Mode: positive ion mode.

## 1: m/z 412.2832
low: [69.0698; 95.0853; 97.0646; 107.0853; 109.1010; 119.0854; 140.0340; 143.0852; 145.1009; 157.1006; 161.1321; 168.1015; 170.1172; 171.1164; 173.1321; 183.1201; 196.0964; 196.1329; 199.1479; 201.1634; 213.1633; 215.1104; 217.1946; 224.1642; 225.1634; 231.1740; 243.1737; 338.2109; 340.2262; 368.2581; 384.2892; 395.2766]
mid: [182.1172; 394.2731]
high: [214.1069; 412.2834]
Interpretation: Neutral losses: H2O to 394.2731. Assigned ions: 394.2731 C26H36NO2+, 182.1172 C10H16NO2+, 170.1172 C9H16NO2+. Composition C26H38NO3+; not identified further. Likely class: Prenol lipids. Observed at 7.9 min.

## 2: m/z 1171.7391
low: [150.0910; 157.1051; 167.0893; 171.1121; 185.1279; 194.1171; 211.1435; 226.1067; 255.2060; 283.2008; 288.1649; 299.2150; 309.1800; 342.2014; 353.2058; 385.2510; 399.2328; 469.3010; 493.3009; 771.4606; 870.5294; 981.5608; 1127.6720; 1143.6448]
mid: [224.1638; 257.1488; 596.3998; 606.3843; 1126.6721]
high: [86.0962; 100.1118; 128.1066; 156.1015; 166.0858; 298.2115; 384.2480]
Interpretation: By mass alone: 156.1015 C8H14NO2+, 128.1066 C7H14NO+, 86.0962 C5H12N+. Possible markers: 86.0962 (leucine or isoleucine immonium). Formula: undetermined. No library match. Observed at 7.9 min.

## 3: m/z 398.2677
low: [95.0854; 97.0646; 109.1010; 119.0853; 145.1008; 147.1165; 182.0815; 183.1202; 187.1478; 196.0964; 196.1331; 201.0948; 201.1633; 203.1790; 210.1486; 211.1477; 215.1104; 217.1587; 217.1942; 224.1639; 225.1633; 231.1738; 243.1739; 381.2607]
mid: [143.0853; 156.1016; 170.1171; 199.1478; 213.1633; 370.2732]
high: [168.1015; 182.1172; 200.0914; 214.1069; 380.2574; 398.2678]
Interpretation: Neutral losses: H2O to 380.2574, CO to 370.2732. Main product ions: 380.2574 C25H34NO2+, 370.2732 C24H36NO2+, 213.1633 C16H21+, 182.1172 C10H16NO2+, 168.1015 C9H14NO2+, 156.1016 C8H14NO2+. Tentative composition C25H36NO3+. Observed at 7.9 min.
Candidates, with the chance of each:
- CC1CC(C)C2C(C=CC(C3(C)OC3C)C2C(=O)C2=C(O)C(C(C)C)N(C)C2=O)C1 as [M+H-H2O]+ 0.14
- CC=C(C)C1C(C)=CC2C=CCC(C)C2C1C(O)=C1C(=O)C(C(C)C)N(C)C1=O as [M+H]+ (in silico) 0.04
- something else 0.82

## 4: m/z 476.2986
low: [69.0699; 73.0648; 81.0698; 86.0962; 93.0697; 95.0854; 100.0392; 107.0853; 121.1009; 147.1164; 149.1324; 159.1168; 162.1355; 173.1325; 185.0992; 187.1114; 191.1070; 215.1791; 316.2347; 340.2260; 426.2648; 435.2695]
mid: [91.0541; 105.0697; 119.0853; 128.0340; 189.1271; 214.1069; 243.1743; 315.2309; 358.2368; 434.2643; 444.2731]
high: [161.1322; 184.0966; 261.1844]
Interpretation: Neutral losses: CH4O to 444.2731. Fragments: 261.1844 C17H25O2+, 184.0966 C9H14NO3+, 161.1322 C12H17+. Ion C27H42NO6+, likely [M+H]+ of C27H41NO6; structure open. Observed at 7.9 min.

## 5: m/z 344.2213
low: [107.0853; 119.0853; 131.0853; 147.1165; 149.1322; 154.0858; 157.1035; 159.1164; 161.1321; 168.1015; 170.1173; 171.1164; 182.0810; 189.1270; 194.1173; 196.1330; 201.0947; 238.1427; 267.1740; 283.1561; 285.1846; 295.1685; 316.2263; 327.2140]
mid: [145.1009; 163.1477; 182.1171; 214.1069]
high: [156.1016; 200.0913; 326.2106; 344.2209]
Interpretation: Neutral losses: H2O to 326.2106. Peaks explained: 326.2106 C21H28NO2+, 156.1016 C8H14NO2+, 145.1009 C11H13+. Ion C21H30NO3+, likely [M+H]+ of C21H29NO3; structure open. Observed at 7.9 min.

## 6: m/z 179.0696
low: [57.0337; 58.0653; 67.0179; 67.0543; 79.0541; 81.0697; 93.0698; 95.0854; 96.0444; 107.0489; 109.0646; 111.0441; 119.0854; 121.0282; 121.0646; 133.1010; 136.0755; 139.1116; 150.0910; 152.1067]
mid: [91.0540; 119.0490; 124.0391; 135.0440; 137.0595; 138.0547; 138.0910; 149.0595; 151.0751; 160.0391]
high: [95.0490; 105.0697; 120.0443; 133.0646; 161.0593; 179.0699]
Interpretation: Neutral losses: H2O to 161.0593, CH2O2 to 133.0646, C2H4O2 to 119.0490, C2H2O3 to 105.0697. Main product ions: 161.0593 C10H9O2+, 133.0646 C9H9O+. Ion C10H11O3+, likely [M+H]+ of C10H10O3; structure open. Observed at 7.9 min.

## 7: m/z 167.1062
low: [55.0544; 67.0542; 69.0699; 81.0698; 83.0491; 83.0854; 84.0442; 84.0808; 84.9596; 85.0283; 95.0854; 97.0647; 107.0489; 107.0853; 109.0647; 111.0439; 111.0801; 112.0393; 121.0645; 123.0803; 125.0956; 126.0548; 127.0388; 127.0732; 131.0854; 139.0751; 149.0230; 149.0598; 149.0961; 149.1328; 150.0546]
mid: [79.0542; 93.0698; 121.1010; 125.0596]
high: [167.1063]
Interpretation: Neutral losses: H2O to 149.0961, C3H6 to 125.0596, CH2O2 to 121.1010, C2H4O2 to 107.0853. By mass alone: 125.0596 C7H9O2+, 121.1010 C9H13+, 79.0542 C6H7+. Formula: undetermined. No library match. Observed at 7.9 min.

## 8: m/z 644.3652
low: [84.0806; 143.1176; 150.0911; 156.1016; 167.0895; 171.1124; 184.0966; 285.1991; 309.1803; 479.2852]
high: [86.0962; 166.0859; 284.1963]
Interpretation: By mass alone: 171.1124 C8H15N2O2+, 150.0911 C9H12NO+, 86.0962 C5H12N+. Possible markers: 86.0962 (leucine or isoleucine immonium). Formula: undetermined. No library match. Observed at 7.9 min.

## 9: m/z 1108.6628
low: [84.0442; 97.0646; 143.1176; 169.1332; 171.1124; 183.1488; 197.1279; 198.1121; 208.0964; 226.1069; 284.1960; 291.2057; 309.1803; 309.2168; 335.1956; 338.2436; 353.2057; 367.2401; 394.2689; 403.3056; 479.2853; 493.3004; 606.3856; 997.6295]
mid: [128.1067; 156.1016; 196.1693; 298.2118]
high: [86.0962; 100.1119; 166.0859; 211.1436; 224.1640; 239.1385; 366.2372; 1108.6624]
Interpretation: Tentative composition C68H90N3O10+. This ion alone may not settle the call. Observed at 8.0 min.

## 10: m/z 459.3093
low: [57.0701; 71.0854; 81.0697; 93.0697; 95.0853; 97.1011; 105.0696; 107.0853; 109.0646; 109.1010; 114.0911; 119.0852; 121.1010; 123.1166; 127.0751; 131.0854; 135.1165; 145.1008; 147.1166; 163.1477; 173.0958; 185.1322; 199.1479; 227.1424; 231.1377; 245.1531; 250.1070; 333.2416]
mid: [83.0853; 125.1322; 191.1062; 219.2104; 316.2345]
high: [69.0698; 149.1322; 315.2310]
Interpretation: Peaks explained: 315.2310 C21H31O2+, 149.1322 C11H17+, 69.0698 C5H9+. [M+H]+ of C28H42O5; a weak lead is Chaxine B, CC(C)C(C)C=CC(C)C1CCC2C(=CC(=O)OC3(C)CCC(O)CC3=O)C(=O)CCC21C or something close to it. Likely class: Prenol lipids. Observed at 8.0 min.
Candidates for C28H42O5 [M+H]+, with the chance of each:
- Chaxine B, CC(C)C(C)C=CC(C)C1CCC2C(=CC(=O)OC3(C)CCC(O)CC3=O)C(=O)CCC21C 0.41
- CC(C)C(C)C=CC(C)C1CCC2C(=CC(=O)OC3CCC(C)(O)C(=O)C3)C(=O)CCC21C 0.16
- something else 0.43

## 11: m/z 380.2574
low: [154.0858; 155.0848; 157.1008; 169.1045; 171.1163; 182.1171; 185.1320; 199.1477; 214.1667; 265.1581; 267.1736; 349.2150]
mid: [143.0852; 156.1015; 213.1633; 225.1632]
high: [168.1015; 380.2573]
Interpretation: By mass alone: 156.1015 C8H14NO2+, 143.0852 C11H11+. Formula candidates: C25H34NO2+, score 0.76. Top candidate: [M+H]+ of C25H33NO2. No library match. Observed at 8.0 min.

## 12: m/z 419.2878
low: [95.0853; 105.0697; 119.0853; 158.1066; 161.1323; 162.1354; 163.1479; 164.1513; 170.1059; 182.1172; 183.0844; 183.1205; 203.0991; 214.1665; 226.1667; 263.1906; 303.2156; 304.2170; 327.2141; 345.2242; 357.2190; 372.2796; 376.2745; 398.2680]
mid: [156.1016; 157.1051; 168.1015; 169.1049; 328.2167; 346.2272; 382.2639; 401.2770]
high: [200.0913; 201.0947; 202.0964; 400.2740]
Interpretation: By mass alone: 161.1323 C12H17+, 156.1016 C8H14NO2+. Formula: undetermined. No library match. Observed at 8.0 min.

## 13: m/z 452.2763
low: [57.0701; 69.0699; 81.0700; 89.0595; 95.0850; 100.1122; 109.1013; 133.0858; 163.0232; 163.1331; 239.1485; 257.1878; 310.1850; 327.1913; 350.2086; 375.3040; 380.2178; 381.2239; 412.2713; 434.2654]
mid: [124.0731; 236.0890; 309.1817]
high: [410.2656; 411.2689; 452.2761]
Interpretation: Neutral losses: C2H2O to 410.2656. Fragment formulas: 410.2656 C24H37NNaO3+, 309.1817 C19H26NaO2+, 236.0890 C10H15NNaO4+. Ion C26H39NNaO4+, likely [M+Na]+ of C26H39NO4; structure open. Observed at 8.0 min.

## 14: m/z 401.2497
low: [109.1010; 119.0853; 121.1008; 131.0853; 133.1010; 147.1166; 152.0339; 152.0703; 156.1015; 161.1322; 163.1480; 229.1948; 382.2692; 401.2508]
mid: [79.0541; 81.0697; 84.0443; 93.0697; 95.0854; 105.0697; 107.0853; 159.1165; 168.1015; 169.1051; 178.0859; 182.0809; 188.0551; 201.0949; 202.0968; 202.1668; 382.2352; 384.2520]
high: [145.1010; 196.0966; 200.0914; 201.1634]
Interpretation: Ion C24H34NO4+, likely [M+H]+ of C24H33NO4; structure open. The selected precursor is its M+1 isotope peak. Observed at 8.0 min.

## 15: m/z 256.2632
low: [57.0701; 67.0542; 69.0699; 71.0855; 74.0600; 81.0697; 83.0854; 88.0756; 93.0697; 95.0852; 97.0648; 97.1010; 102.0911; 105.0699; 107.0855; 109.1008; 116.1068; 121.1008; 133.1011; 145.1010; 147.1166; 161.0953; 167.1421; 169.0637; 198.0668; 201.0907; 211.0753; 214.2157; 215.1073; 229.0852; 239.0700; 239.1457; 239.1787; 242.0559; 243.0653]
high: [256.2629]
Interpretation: Neutral losses: C3H6 to 214.2157. Peaks explained: 102.0911 C5H12NO+, 95.0852 C7H11+, 88.0756 C4H10NO+, 57.0701 C4H9+. [M+H]+ of C16H33NO; a weak lead is Palmitamide, CCCCCCCCCCCCCCCC(N)=O or something close to it. Likely class: Fatty Acyls. Observed at 8.0 min.
Candidates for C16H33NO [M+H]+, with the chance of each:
- Palmitamide, CCCCCCCCCCCCCCCC(N)=O 0.56
- something else 0.44

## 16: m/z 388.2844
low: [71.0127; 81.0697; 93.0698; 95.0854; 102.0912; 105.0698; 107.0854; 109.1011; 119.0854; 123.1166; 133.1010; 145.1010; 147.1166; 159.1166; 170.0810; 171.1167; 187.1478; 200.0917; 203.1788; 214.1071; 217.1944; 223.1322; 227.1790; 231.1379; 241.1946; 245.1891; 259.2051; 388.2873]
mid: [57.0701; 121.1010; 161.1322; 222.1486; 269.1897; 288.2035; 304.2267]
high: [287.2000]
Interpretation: Formula candidates: C24H38NO3+, score 0.81. Top candidate: [M+H]+ of C24H37NO3. If C24H38NO3+: main product ions: 287.2000 C19H27O2+, 269.1897 C19H25O+, 222.1486 C13H20NO2+, 121.1010 C9H13+. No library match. Observed at 8.0 min.

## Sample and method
Sample origin: Alternaria
MS platform: Q Exactive
Method: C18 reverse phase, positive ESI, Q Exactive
Extract: ethyl acetate
Time: 3 weeks
Material: fungal culture extract
Data set: Chemical and Genetic Fungal Diversity
